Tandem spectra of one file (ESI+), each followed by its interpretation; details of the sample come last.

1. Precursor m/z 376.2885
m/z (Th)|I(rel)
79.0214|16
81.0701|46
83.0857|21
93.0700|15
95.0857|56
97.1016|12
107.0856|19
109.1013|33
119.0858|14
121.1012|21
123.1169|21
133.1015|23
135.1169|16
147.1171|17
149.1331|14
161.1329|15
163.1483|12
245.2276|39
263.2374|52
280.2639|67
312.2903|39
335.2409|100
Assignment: Fragments with one fitting formula: 133.1015 C10H13+, 109.1013 C8H13+, 95.0857 C7H11+, 83.0857 C6H11+, 81.0701 C6H9+. Retention 11.0 min.

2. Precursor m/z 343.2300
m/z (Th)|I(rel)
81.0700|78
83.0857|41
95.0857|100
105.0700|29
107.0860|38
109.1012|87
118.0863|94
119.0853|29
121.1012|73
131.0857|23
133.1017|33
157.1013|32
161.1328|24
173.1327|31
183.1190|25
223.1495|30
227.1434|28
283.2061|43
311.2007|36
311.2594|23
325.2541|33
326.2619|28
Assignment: Fragments with one fitting formula: 121.1012 C9H13+, 118.0863 C5H12NO2+, 109.1012 C8H13+, 95.0857 C7H11+, 81.0700 C6H9+. Retention 11.1 min.

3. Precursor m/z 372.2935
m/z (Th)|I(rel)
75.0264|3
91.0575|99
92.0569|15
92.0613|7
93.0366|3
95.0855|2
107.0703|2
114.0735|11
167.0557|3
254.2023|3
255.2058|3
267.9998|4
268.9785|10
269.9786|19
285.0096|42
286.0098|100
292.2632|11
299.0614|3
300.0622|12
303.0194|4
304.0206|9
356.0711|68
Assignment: Ion formula probably C21H42NO2S+. Some main peaks are unassigned, so the spectrum may be mixed. Retention 11.2 min.

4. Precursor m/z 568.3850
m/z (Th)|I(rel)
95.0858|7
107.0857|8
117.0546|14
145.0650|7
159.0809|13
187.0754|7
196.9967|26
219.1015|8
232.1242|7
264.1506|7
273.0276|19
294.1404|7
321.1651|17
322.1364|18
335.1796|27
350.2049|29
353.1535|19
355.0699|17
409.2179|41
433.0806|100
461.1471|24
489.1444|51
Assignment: Assigned ions: 159.0809 C11H11O+, 117.0546 C5H9O3+. Ion formula probably C31H54NO8+. Some main peaks are unassigned, so the spectrum may be mixed. Retention 11.2 min.

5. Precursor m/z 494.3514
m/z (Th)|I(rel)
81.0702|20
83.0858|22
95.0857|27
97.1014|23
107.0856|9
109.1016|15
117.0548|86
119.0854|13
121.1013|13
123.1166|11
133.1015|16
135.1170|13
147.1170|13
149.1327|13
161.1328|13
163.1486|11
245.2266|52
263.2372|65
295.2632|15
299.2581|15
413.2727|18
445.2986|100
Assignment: Candidate ion formulas, none certain: C25H52NO6S+ (score 0.59, explains 100%). Assuming C25H52NO6S+: assigned ions: 445.2986 C24H45O5S+, 117.0548 C5H9O3+. Retention 11.2 min.

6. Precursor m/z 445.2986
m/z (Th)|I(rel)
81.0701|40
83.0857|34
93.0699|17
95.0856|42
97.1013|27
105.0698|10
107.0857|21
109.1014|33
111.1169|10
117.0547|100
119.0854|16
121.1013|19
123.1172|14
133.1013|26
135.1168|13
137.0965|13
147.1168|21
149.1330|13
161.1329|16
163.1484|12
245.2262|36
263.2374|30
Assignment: Fragments with one fitting formula: 117.0547 C5H9O3+, 109.1014 C8H13+, 95.0856 C7H11+, 83.0857 C6H11+, 81.0701 C6H9+. Candidate ion formulas, none certain: C24H45O5S+ (score 0.48, explains 100%). Retention 11.2 min.

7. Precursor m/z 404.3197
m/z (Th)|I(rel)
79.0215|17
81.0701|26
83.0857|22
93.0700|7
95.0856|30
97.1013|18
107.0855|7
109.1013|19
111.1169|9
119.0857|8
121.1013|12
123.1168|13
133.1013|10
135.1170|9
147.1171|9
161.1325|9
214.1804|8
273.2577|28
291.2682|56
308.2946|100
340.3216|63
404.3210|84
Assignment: Fragments with one fitting formula: 109.1013 C8H13+, 97.1013 C7H13+, 95.0856 C7H11+, 83.0857 C6H11+, 81.0701 C6H9+. Candidate ion formulas, none certain: C22H46NO3S+ (score 0.85, explains 100%). If right, neutral C22H45NO3S, [M+H]+. Retention 11.4 min.

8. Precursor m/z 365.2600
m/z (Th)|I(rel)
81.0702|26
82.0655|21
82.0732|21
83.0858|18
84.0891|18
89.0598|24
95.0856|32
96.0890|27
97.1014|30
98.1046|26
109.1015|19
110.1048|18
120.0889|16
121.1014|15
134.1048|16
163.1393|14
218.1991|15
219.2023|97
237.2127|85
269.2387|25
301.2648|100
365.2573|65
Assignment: Neutral losses: C6H10O4 to 219.2023. Fragments with one fitting formula: 97.1014 C7H13+, 95.0856 C7H11+, 89.0598 C4H9O2+, 82.0655 C5H8N+, 81.0702 C6H9+. Commonly read as 89.0598 (polyethylene glycol unit), though other structures fit. Retention 11.4 min.

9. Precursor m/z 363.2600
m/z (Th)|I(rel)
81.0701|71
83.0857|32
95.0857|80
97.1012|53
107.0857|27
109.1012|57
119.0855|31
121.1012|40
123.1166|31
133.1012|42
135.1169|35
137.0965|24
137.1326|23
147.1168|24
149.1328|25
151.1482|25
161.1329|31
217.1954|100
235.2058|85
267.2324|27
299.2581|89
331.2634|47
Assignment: Fragments with one fitting formula: 133.1012 C10H13+, 109.1012 C8H13+, 97.1012 C7H13+, 95.0857 C7H11+, 81.0701 C6H9+. Candidate ion formulas, none certain: C16H35N4O5+ (score 0.10, explains 77%). Retention 11.4 min.

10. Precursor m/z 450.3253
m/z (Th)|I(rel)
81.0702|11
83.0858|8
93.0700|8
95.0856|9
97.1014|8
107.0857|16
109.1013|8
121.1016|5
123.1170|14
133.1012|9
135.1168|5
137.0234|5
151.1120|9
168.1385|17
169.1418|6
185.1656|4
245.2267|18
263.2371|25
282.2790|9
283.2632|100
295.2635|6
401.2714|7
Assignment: Ion formula probably C23H48NO5S+. Retention 11.4 min.

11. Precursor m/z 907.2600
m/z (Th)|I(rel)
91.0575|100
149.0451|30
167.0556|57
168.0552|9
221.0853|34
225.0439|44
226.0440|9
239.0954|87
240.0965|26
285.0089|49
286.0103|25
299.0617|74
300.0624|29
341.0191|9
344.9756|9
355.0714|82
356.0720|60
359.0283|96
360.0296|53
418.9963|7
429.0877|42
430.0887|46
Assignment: Likely siloxane background ion. Retention 11.5 min.

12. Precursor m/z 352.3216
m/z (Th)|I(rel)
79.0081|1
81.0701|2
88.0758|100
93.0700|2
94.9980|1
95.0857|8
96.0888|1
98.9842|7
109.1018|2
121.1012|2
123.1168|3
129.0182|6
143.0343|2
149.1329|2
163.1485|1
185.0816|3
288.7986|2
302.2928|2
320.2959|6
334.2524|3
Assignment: Main product ions: 320.2959 C21H38NO+, 95.0857 C7H11+, 88.0758 C4H10NO+. C22H42NO2+; most likely C22H41NO2 as [M+H]+. No structure assigned. Retention 11.6 min.
Possible structures for C22H41NO2 [M+H]+ (probability): 0.45 1-morpholin-4-yloctadec-9-en-1-one, CCCCCCCCC=CCCCCCCCC(=O)N1CCOCC1; 0.55 not listed

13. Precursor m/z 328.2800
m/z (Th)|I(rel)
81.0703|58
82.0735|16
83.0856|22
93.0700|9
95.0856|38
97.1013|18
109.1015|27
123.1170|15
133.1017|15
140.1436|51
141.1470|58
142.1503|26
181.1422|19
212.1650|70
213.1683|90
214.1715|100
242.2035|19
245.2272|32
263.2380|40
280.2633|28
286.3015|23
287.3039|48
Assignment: Fragments with one fitting formula: 140.1436 C9H18N+, 109.1015 C8H13+, 95.0856 C7H11+, 83.0856 C6H11+, 81.0703 C6H9+. Retention 11.7 min.

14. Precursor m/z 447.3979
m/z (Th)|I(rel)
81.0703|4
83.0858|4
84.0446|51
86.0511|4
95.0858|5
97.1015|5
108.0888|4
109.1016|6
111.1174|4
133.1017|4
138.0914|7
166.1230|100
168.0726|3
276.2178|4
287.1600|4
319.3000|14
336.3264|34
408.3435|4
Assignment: Fragments with one fitting formula: 166.1230 C10H16NO+, 138.0914 C8H12NO+, 109.1016 C8H13+, 95.0858 C7H11+, 84.0446 C4H6NO+. Commonly read as 84.0446 (glutamate or glutamine fragment), though other structures fit. Retention 11.9 min.

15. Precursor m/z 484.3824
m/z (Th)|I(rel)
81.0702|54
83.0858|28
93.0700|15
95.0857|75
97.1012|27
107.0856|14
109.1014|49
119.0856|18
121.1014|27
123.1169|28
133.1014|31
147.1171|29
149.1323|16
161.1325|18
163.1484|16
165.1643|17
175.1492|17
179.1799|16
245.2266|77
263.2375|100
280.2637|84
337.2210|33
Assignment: Fragments with one fitting formula: 147.1171 C11H15+, 133.1014 C10H13+, 109.1014 C8H13+, 95.0857 C7H11+, 81.0702 C6H9+. Candidate ion formulas, none certain: C28H54NO3S+ (score 0.47, explains 92%). Retention 12.0 min.

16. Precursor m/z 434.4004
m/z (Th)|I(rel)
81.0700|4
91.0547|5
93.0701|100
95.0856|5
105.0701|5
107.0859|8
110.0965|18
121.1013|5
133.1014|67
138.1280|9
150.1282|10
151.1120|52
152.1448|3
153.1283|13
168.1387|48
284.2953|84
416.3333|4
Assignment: C28H52NO2+; most likely C28H51NO2 as [M+H]+. No structure assigned. Retention 12.3 min.

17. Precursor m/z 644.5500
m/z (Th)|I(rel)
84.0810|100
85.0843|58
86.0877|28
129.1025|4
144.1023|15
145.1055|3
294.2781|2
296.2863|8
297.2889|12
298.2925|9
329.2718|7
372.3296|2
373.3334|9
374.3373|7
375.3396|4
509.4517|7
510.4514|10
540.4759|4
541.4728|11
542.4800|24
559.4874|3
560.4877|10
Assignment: Fragments with one fitting formula: 144.1023 C7H14NO2+, 84.0810 C5H10N+. Commonly read as 84.0810 (lysine or pipecolate immonium), though other structures fit. Retention 12.5 min.

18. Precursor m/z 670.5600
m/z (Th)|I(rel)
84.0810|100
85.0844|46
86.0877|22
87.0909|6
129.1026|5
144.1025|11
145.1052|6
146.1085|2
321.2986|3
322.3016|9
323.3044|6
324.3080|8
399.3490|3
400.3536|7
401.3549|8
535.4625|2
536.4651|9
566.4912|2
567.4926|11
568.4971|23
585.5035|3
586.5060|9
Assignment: Fragments with one fitting formula: 144.1025 C7H14NO2+, 129.1026 C6H13N2O+, 84.0810 C5H10N+. Commonly read as 84.0810 (lysine or pipecolate immonium), though other structures fit. Retention 12.6 min.

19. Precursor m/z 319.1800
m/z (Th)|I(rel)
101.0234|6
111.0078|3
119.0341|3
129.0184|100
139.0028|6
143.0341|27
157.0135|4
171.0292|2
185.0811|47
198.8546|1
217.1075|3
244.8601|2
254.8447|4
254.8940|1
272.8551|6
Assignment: Fragments with one fitting formula: 101.0234 C4H5O3+. Retention 13.1 min.

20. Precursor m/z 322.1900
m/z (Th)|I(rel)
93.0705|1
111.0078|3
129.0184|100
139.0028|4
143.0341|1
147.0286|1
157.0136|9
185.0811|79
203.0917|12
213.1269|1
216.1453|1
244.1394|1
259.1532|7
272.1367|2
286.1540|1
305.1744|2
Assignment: Unassigned. Retention 13.5 min.

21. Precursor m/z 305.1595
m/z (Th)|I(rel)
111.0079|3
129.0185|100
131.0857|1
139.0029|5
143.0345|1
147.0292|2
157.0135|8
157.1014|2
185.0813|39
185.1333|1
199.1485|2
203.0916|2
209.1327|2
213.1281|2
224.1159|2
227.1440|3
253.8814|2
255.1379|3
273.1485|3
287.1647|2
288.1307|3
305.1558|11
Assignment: Assigned ions: 185.0813 C9H13O4+, 157.0135 C6H5O5+, 129.0185 C5H5O4+. Tentatively 5-butoxy-3-butoxycarbonyl-3-hydroxy-5-oxopentanoic acid, CCCCOC(=O)CC(O)(CC(=O)O)C(=O)OCCCC or a related isomer (C14H24O7, [M+H]+). Retention 13.7 min.
Possible structures for C14H24O7 [M+H]+ (probability): 0.19 5-butoxy-3-butoxycarbonyl-3-hydroxy-5-oxopentanoic acid, CCCCOC(=O)CC(O)(CC(=O)O)C(=O)OCCCC; 0.19 1,3-Dibutyl citrate, CCCCOC(=O)CC(O)(CC(=O)OCCCC)C(=O)O; 0.03 CCCCOC(=O)CC(O)(CC(=O)OCC)C(=O)OCC; 0.59 not listed

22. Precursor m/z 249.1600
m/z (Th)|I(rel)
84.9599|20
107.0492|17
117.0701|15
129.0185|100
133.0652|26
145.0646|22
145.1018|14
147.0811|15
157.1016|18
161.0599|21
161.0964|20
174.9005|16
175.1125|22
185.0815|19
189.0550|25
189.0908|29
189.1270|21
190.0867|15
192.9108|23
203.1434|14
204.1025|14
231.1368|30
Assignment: Neutral losses: C2H7N to 204.1025, C3H9N to 190.0867. Fragments with one fitting formula: 157.1016 C12H13+, 145.1018 C11H13+, 117.0701 C9H9+, 107.0492 C7H7O+. Retention 13.7 min.

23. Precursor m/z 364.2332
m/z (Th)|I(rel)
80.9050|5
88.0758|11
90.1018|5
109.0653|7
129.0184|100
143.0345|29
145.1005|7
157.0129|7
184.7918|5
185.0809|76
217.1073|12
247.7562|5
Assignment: Tentatively CCCCOC(=O)CC(O)(CC(=O)OCCC)C(=O)OCCCC or a related isomer (C17H30O7, [M+NH4]+). Retention 14.0 min.
Possible structures for C17H30O7 [M+NH4]+ (probability): 0.41 CCCCOC(=O)CC(O)(CC(=O)OCCC)C(=O)OCCCC; 0.04 CCCCOC(=O)CC(O)(CC(=O)OCCCC)C(=O)OCCC (in silico); 0.04 CCCCOC(=O)CC(CC(=O)OC)(OCCCC)C(=O)OCC; 0.51 not listed

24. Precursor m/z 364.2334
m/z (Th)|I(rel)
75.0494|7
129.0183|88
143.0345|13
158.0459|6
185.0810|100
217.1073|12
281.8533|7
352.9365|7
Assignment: Peaks explained: 185.0810 C9H13O4+, 129.0183 C5H5O4+. Tentatively CCCCOC(=O)CC(O)(CC(=O)OCCC)C(=O)OCCCC or a related isomer (C17H30O7, [M+NH4]+). Retention 14.7 min.
Possible structures for C17H30O7 [M+NH4]+ (probability): 0.41 CCCCOC(=O)CC(O)(CC(=O)OCCC)C(=O)OCCCC; 0.04 CCCCOC(=O)CC(O)(CC(=O)OCCCC)C(=O)OCCC (in silico); 0.04 CCCCOC(=O)CC(CC(=O)OC)(OCCCC)C(=O)OCC; 0.51 not listed

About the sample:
Source given for the study: environmental samples
Mass spectrometer: Q Exactive
Preparation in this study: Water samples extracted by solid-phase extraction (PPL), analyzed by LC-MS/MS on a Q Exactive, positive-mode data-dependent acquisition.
Setting: coral reef, Moorea
Extract: solid-phase extraction (PPL)
Material: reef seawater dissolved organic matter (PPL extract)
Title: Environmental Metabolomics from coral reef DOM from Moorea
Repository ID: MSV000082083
